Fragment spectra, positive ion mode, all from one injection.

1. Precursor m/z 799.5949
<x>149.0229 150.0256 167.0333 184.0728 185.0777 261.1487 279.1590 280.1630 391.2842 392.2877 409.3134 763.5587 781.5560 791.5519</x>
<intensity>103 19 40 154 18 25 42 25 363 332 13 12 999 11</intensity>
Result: Ion formula probably C44H84N2O8P+. This ion alone may not settle the call. Retention time: 3.6 min.

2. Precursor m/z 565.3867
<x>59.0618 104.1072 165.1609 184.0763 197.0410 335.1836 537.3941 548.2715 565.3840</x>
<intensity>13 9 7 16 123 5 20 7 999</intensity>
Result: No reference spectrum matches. Formula: undetermined. Precursor loses CO to 537.3941. Fragments with one fitting formula: 104.1072 C5H14NO+. Retention time: 4.0 min.

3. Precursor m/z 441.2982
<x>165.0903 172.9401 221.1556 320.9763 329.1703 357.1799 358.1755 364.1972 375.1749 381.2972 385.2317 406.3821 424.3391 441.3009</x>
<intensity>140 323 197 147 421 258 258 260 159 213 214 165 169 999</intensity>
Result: Ion formula probably C26H42NaO4+. This ion alone may not settle the call. Retention time: 4.2 min.

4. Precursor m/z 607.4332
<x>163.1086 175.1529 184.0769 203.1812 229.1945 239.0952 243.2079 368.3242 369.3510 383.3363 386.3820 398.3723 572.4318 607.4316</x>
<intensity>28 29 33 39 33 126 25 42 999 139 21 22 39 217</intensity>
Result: Ion formula probably C39H59O5+. Confidence 0.58. Retention time: 4.7 min.
Candidates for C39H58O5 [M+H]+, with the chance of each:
  CCOCCOC(=O)c1ccccc1C(=O)OC1CCC2(C)C(=CCC3C2CCC2(C)C(C(C)CCCC(C)C)CCC32)C1 (13%)
  COc1cc(C=CC(=O)OC2CCC3(C)C(=CCC4C3CCC3(C)C(C(C)CCCC(C)C)CCC43)C2)cc(OC)c1OC (5%)
  CC(C)CCCC(C)C1CCC2C3CC=C4CC(OC(=O)CCCCOc5ccc(C=O)c(O)c5)CCC4(C)C3CCC12C (5%)
  something else (77%)
Annotated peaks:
  369.3510 C27H45+
  607.4316 precursor

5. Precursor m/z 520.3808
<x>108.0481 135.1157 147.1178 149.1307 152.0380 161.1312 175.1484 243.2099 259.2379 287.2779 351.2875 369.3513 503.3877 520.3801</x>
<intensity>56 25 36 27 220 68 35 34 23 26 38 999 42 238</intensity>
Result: Ion formula probably C31H54NO3S+. Likely class: Steroids and steroid derivatives. Confidence 0.66. Retention time: 5.2 min.
Annotated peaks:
  108.0481 C3H10NOS+
  152.0380 C4H10NO3S+
  369.3513 C27H45+ (loss of C4H9NO3S)
  520.3801 precursor

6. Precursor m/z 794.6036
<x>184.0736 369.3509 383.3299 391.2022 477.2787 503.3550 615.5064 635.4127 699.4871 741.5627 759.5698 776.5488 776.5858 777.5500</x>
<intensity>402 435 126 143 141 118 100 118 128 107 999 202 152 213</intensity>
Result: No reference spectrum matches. Formula: undetermined. Precursor loses H2O + NH3 to 759.5698. Retention time: 5.3 min.

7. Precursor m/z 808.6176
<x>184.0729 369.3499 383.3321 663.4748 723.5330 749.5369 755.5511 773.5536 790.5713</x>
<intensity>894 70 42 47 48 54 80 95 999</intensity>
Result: Ion formula probably C47H87NO7P+. Retention time: 5.3 min.

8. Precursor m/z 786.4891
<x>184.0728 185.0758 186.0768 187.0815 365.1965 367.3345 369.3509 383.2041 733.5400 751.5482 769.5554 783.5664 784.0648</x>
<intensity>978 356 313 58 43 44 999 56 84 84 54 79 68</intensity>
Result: Tentatively the lipid PS 35:4;O (C41H72NO11P, [M+H]+). Confidence 0.52. Retention time: 6.3 min.
Annotated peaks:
  184.0728 C5H15NO4P+
  365.1965 C20H29O6+
  367.3345 C27H43+
  369.3509 C27H45+

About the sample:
Sample origin: Rattus norvegicus
Run details: material: plasma; time: 52 weeks of diet; feeding state: Fed; method: reversed phase LC-QTOF; treatment: ad libitum feeding; genotype: high capacity runner
Dataset: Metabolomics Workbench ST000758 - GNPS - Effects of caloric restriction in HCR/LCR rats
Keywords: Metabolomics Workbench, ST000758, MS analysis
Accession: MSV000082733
